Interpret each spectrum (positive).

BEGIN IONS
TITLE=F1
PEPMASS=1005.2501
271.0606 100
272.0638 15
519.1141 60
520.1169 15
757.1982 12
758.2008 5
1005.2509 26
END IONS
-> Tentative composition C45H49O26+. It comes off at 219 s.
Peak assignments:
1005.2509 C45H49O26+ (precursor)
757.1982 C36H37O18+
519.1141 C24H23O13+
271.0606 C15H11O5+

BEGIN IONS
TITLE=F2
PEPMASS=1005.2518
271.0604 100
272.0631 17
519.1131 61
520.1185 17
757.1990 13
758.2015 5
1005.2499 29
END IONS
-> Tentative composition C45H49O26+. It comes off at 220 s.
Peak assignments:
1005.2499 C45H49O26+ (precursor)
757.1990 C36H37O18+
519.1131 C24H23O13+
271.0604 C15H11O5+

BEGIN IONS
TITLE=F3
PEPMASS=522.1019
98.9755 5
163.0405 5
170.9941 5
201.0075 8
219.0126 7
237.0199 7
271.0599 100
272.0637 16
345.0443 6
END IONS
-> Tentative formulas, best first: C27H21FNO7S+, score 0.13. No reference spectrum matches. It comes off at 222 s.

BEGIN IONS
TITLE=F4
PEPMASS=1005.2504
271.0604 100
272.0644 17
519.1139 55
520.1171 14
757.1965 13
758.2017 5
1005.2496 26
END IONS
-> Tentative composition C45H49O26+. It comes off at 223 s.
Peak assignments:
1005.2496 C45H49O26+ (precursor)
757.1965 C36H37O18+
519.1139 C24H23O13+
271.0604 C15H11O5+

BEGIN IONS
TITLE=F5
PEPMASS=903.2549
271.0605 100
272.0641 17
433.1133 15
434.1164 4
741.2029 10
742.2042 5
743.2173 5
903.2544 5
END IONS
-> C42H47O22+; most likely C42H47O22 as [M]+. No structure assigned. Class: Flavonoids. It comes off at 224 s.
Peak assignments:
903.2544 C42H47O22+ (precursor)
743.2173 C36H39O17+ (loss of C6H8O5)
741.2029 C36H37O17+ (loss of C6H10O5)
433.1133 C21H21O10+
271.0605 C15H11O5+
Ranked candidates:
O=C(C=Cc1ccc(O)cc1)OCC1OC(Oc2cc3c(OC4OC(CO)C(O)C(O)C4O)cc(=O)cc-3oc2-c2ccc(O)cc2)C(OC2OC(CO)C(O)C(O)C2O)C(O)C1O as [M+H]+ 5%
O=C(C=Cc1ccc(O)cc1)OCC1OC(OC2C(Oc3cc4c(OC5OC(CO)C(O)C(O)C5O)cc(O)cc4[o+]c3-c3ccc(O)cc3)OC(CO)C(O)C2O)C(O)C(O)C1O as [M]+ 5%
not listed 90%

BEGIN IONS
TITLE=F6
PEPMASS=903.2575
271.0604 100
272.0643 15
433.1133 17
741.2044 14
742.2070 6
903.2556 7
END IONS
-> C42H47O22+; most likely C42H47O22 as [M]+. No structure assigned. Class: Flavonoids. It comes off at 225 s.
Peak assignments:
903.2556 C42H47O22+ (precursor)
741.2044 C36H37O17+ (loss of C6H10O5)
433.1133 C21H21O10+
271.0604 C15H11O5+
Ranked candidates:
O=C(C=Cc1ccc(O)cc1)OCC1OC(Oc2cc3c(OC4OC(CO)C(O)C(O)C4O)cc(=O)cc-3oc2-c2ccc(O)cc2)C(OC2OC(CO)C(O)C(O)C2O)C(O)C1O as [M+H]+ 5%
O=C(C=Cc1ccc(O)cc1)OCC1OC(OC2C(Oc3cc4c(OC5OC(CO)C(O)C(O)C5O)cc(O)cc4[o+]c3-c3ccc(O)cc3)OC(CO)C(O)C2O)C(O)C(O)C1O as [M]+ 5%
not listed 90%

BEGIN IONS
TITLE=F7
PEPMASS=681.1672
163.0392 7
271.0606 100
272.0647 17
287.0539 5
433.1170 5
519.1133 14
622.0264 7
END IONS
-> Tentatively Pelargonidin 3-(6''-malonylglucoside)-5-glucoside, O=C(O)CC(=O)OCC1OC(Oc2cc3c(OC4OC(CO)C(O)C(O)C4O)cc(O)cc3[o+]c2-c2ccc(O)cc2)C(O)C(O)C1O or a related isomer (C30H33O18, [M]+). It comes off at 227 s.
Peak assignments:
519.1133 C24H23O13+ (loss of C6H10O5)
271.0606 C15H11O5+
163.0392 C9H7O3+

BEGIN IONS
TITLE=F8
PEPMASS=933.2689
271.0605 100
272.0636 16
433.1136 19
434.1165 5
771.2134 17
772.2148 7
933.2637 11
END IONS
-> C43H49O23+; most likely C43H49O23 as [M]+. No structure assigned. Class: Flavonoids. It comes off at 229 s.
Peak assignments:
933.2637 C43H49O23+ (precursor)
771.2134 C37H39O18+ (loss of C6H10O5)
433.1136 C21H21O10+
271.0605 C15H11O5+
Ranked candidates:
COc1cc(C=CC(O)=[O+]CC2OC(OC3=Cc4c(cc(O)cc4OC4OC(CO)C(O)C(O)C4O)OC3=C3C=CC(=O)C=C3)C(OC3OC(CO)C(O)C(O)C3O)C(O)C2O)ccc1O as [M]+ 7%
COc1cc(C=CC(=O)OCC2OC(OC3C(Oc4cc5c(OC6OC(CO)C(O)C(O)C6O)cc(=O)cc-5oc4-c4ccc(O)cc4)OC(CO)C(O)C3O)C(O)C(O)C2O)ccc1O as [M+H]+ 4%
not listed 89%

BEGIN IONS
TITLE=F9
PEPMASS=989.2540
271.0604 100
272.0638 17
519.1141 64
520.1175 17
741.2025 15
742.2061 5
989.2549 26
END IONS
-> The ion is C45H49O25+. It comes off at 230 s.
Peak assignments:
989.2549 C45H49O25+ (precursor)
741.2025 C36H37O17+
519.1141 C24H23O13+
271.0604 C15H11O5+
Ranked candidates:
O=C(O)CC(=O)OCC1OC(Oc2cc(=O)cc3oc(-c4ccc(O)cc4)c(OC4OC(COC(=O)C=Cc5ccc(O)cc5)C(O)C(O)C4OC4OC(CO)C(O)C(O)C4O)cc2-3)C(O)C(O)C1O as [M+H]+ 29%
COc1cc(C=CC(=O)OCC2OC(Oc3cc4c(OC5OC(COC(=O)CC(=O)O)C(O)C(O)C5O)cc(=O)cc-4oc3-c3ccc(O)cc3)C(OC3OCC(O)C(O)C3O)C(O)C2O)ccc1O as [M+H]+ 5%
O=C(O)CC(=O)OCC1OC(Oc2cc(O)cc3[o+]c(-c4ccc(O)cc4)c(OC4OC(CO)C(O)C(O)C4OC4OC(COC(=O)C=Cc5ccc(O)cc5)C(O)C(O)C4O)cc23)C(O)C(O)C1O as [M]+ (in silico) 4%
not listed 62%

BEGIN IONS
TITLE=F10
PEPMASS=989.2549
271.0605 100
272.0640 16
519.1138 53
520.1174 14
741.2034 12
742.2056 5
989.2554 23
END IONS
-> The ion is C45H49O25+. Class: Flavonoids. It comes off at 231 s.
Peak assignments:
989.2554 C45H49O25+ (precursor)
741.2034 C36H37O17+
519.1138 C24H23O13+
271.0605 C15H11O5+
Ranked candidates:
O=C(O)CC(=O)OCC1OC(Oc2cc(=O)cc3oc(-c4ccc(O)cc4)c(OC4OC(COC(=O)C=Cc5ccc(O)cc5)C(O)C(O)C4OC4OC(CO)C(O)C(O)C4O)cc2-3)C(O)C(O)C1O as [M+H]+ 29%
COc1cc(C=CC(=O)OCC2OC(Oc3cc4c(OC5OC(COC(=O)CC(=O)O)C(O)C(O)C5O)cc(=O)cc-4oc3-c3ccc(O)cc3)C(OC3OCC(O)C(O)C3O)C(O)C2O)ccc1O as [M+H]+ 5%
O=C(O)CC(=O)OCC1OC(Oc2cc(O)cc3[o+]c(-c4ccc(O)cc4)c(OC4OC(CO)C(O)C(O)C4OC4OC(COC(=O)C=Cc5ccc(O)cc5)C(O)C(O)C4O)cc23)C(O)C(O)C1O as [M]+ (in silico) 4%
not listed 62%

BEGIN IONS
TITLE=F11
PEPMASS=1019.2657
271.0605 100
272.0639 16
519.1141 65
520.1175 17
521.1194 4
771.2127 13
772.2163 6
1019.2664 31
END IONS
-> The ion is C46H51O26+. Class: Flavonoids. It comes off at 231 s.
Peak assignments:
1019.2664 C46H51O26+ (precursor)
771.2127 C37H39O18+
519.1141 C24H23O13+
271.0605 C15H11O5+
Ranked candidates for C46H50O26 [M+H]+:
COc1cc(C=CC(=O)OCC2OC(Oc3cc4c(OC5OC(COC(=O)CC(=O)O)C(O)C(O)C5O)cc(=O)cc-4oc3-c3ccc(O)cc3)C(OC3OC(CO)C(O)C(O)C3O)C(O)C2O)ccc1O 30%
COc1cc(C=CC(=O)OCC2OC(OC3C(Oc4cc5c(OC6OC(COC(=O)CC(=O)O)C(O)C(O)C6O)cc(=O)cc-5oc4-c4ccc(O)cc4)OC(CO)C(O)C3O)C(O)C(O)C2O)ccc1O 20%
not listed 50%

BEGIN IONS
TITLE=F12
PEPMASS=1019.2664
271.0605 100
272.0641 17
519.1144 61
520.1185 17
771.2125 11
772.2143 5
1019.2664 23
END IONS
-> The ion is C46H51O26+. Class: Flavonoids. It comes off at 233 s.
Peak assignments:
1019.2664 C46H51O26+ (precursor)
771.2125 C37H39O18+
519.1144 C24H23O13+
271.0605 C15H11O5+
Ranked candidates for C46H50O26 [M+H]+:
COc1cc(C=CC(=O)OCC2OC(Oc3cc4c(OC5OC(COC(=O)CC(=O)O)C(O)C(O)C5O)cc(=O)cc-4oc3-c3ccc(O)cc3)C(OC3OC(CO)C(O)C(O)C3O)C(O)C2O)ccc1O 30%
COc1cc(C=CC(=O)OCC2OC(OC3C(Oc4cc5c(OC6OC(COC(=O)CC(=O)O)C(O)C(O)C6O)cc(=O)cc-5oc4-c4ccc(O)cc4)OC(CO)C(O)C3O)C(O)C(O)C2O)ccc1O 20%
not listed 50%

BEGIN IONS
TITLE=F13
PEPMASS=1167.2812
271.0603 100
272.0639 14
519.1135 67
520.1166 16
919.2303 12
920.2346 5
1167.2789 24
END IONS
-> Tentative composition C54H55O29+. It comes off at 238 s.
Peak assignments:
1167.2789 C54H55O29+ (precursor)
919.2303 C45H43O21+
519.1135 C24H23O13+
271.0603 C15H11O5+
Ranked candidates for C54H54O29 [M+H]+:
O=C(O)CC(=O)OCC1OC(Oc2cc(=O)cc3oc(-c4ccc(O)cc4)c(OC4OC(COC(=O)C=Cc5ccc(O)c(O)c5)C(O)C(O)C4OC4OC(COC(=O)C=Cc5ccc(O)c(O)c5)C(O)C(O)C4O)cc2-3)C(O)C(O)C1O 10%
not listed 90%

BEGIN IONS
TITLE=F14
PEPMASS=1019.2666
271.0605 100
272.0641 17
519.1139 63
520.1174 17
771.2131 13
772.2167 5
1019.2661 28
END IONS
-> The ion is C46H51O26+. Class: Flavonoids. It comes off at 239 s.
Peak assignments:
1019.2661 C46H51O26+ (precursor)
771.2131 C37H39O18+
519.1139 C24H23O13+
271.0605 C15H11O5+
Ranked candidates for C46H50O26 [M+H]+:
COc1cc(C=CC(=O)OCC2OC(Oc3cc4c(OC5OC(COC(=O)CC(=O)O)C(O)C(O)C5O)cc(=O)cc-4oc3-c3ccc(O)cc3)C(OC3OC(CO)C(O)C(O)C3O)C(O)C2O)ccc1O 30%
COc1cc(C=CC(=O)OCC2OC(OC3C(Oc4cc5c(OC6OC(COC(=O)CC(=O)O)C(O)C(O)C6O)cc(=O)cc-5oc4-c4ccc(O)cc4)OC(CO)C(O)C3O)C(O)C(O)C2O)ccc1O 20%
not listed 50%

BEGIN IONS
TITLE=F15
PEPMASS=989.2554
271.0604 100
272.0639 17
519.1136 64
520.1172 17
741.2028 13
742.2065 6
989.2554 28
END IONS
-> The ion is C45H49O25+. Class: Flavonoids. It comes off at 240 s.
Peak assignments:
989.2554 C45H49O25+ (precursor)
741.2028 C36H37O17+
519.1136 C24H23O13+
271.0604 C15H11O5+
Ranked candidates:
O=C(O)CC(=O)OCC1OC(Oc2cc(=O)cc3oc(-c4ccc(O)cc4)c(OC4OC(COC(=O)C=Cc5ccc(O)cc5)C(O)C(O)C4OC4OC(CO)C(O)C(O)C4O)cc2-3)C(O)C(O)C1O as [M+H]+ 29%
COc1cc(C=CC(=O)OCC2OC(Oc3cc4c(OC5OC(COC(=O)CC(=O)O)C(O)C(O)C5O)cc(=O)cc-4oc3-c3ccc(O)cc3)C(OC3OCC(O)C(O)C3O)C(O)C2O)ccc1O as [M+H]+ 5%
O=C(O)CC(=O)OCC1OC(Oc2cc(O)cc3[o+]c(-c4ccc(O)cc4)c(OC4OC(CO)C(O)C(O)C4OC4OC(COC(=O)C=Cc5ccc(O)cc5)C(O)C(O)C4O)cc23)C(O)C(O)C1O as [M]+ (in silico) 4%
not listed 62%

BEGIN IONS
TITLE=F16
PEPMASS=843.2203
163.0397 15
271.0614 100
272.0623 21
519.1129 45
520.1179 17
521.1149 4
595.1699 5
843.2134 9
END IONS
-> C36H43O23+; most likely C36H42O23 as [M+H]+. No structure assigned. It comes off at 240 s.
Peak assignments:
843.2134 C36H43O23+ (precursor)
519.1129 C24H23O13+
271.0614 C15H11O5+
163.0397 C9H7O3+

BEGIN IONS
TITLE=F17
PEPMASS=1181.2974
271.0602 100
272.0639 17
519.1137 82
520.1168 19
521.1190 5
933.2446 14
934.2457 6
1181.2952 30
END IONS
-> C55H57O29+; most likely C55H57O29 as [M]+. No structure assigned. Class: Flavonoids. It comes off at 243 s.
Peak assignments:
1181.2952 C55H57O29+ (precursor)
933.2446 C46H45O21+
519.1137 C24H23O13+
271.0602 C15H11O5+
Ranked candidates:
COc1cc(C=CC(=O)OCC2OC(Oc3cc4c(OC5OC(COC(=O)CC(=O)O)C(O)C(O)C5O)cc(O)cc4[o+]c3-c3ccc(O)cc3)C(OC3OC(COC(=O)C=Cc4ccc(O)c(O)c4)C(O)C(O)C3O)C(O)C2O)ccc1O as [M]+ 30%
COc1cc(C=CC(=O)OC2C(OC3C(Oc4cc5c(OC6OC(COC(=O)CC(=O)O)C(O)C(O)C6O)cc(=O)cc-5oc4-c4ccc(O)cc4)OC(COC(=O)C=Cc4ccc(O)c(O)c4)C(O)C3O)OCC(O)C2O)cc(OC)c1O as [M+H]+ 13%
COc1cc(C=CC(=O)OCC2OC(OC3C(Oc4cc5c(OC6OC(COC(=O)CC(=O)O)C(O)C(O)C6O)cc(O)cc5[o+]c4-c4ccc(O)cc4)OC(COC(=O)C=Cc4ccc(O)c(O)c4)C(O)C3O)C(O)C(O)C2O)ccc1O as [M]+ (in silico) 4%
not listed 53%

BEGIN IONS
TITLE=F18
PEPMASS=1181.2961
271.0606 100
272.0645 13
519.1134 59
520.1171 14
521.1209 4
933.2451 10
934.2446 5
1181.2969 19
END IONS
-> C55H57O29+; most likely C55H57O29 as [M]+. No structure assigned. Class: Flavonoids. It comes off at 245 s.
Peak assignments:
1181.2969 C55H57O29+ (precursor)
933.2451 C46H45O21+
519.1134 C24H23O13+
271.0606 C15H11O5+
Ranked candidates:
COc1cc(C=CC(=O)OCC2OC(Oc3cc4c(OC5OC(COC(=O)CC(=O)O)C(O)C(O)C5O)cc(O)cc4[o+]c3-c3ccc(O)cc3)C(OC3OC(COC(=O)C=Cc4ccc(O)c(O)c4)C(O)C(O)C3O)C(O)C2O)ccc1O as [M]+ 30%
COc1cc(C=CC(=O)OC2C(OC3C(Oc4cc5c(OC6OC(COC(=O)CC(=O)O)C(O)C(O)C6O)cc(=O)cc-5oc4-c4ccc(O)cc4)OC(COC(=O)C=Cc4ccc(O)c(O)c4)C(O)C3O)OCC(O)C2O)cc(OC)c1O as [M+H]+ 13%
COc1cc(C=CC(=O)OCC2OC(OC3C(Oc4cc5c(OC6OC(COC(=O)CC(=O)O)C(O)C(O)C6O)cc(O)cc5[o+]c4-c4ccc(O)cc4)OC(COC(=O)C=Cc4ccc(O)c(O)c4)C(O)C3O)C(O)C(O)C2O)ccc1O as [M]+ (in silico) 4%
not listed 53%

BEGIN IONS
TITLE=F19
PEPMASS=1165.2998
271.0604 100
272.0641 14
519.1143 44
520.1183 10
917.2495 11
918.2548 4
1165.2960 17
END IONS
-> C55H57O28+; most likely C55H57O28 as [M]+. No structure assigned. It comes off at 251 s.
Peak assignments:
1165.2960 C55H57O28+ (precursor)
917.2495 C46H45O20+
519.1143 C24H23O13+
271.0604 C15H11O5+
Ranked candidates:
COc1cc(C=CC(=O)OCC2OC(Oc3cc4c(OC5OC(COC(=O)CC(=O)O)C(O)C(O)C5O)cc(O)cc4[o+]c3-c3ccc(O)cc3)C(OC3OC(COC(=O)C=Cc4ccc(O)cc4)C(O)C(O)C3O)C(O)C2O)ccc1O as [M]+ 16%
COc1cc(C=CC(=O)OCC2OC(Oc3cc4c(OC5OC(COC(=O)CC(=O)O)C(O)C(O)C5O)cc(=O)cc-4oc3-c3ccc(O)cc3)C(OC3OCC(O)C(O)C3OC(=O)C=Cc3ccc(O)c(OC)c3)C(O)C2O)ccc1O as [M+H]+ 6%
not listed 78%

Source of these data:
Source given for the study: food metagenome
Instrument: maXis
Preparation in this study: Ethanol extraction of food and beverage samples; C18 reversed-phase UHPLC; Bruker maXis Impact Q-TOF; positive polarity LC-MS/MS with ramped collision energies.
Material: food and beverage
Extract: ethanol
Method: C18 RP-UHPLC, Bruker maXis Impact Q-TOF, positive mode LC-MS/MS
Dataset: Global Foodomics dataset 3500
Keywords: food
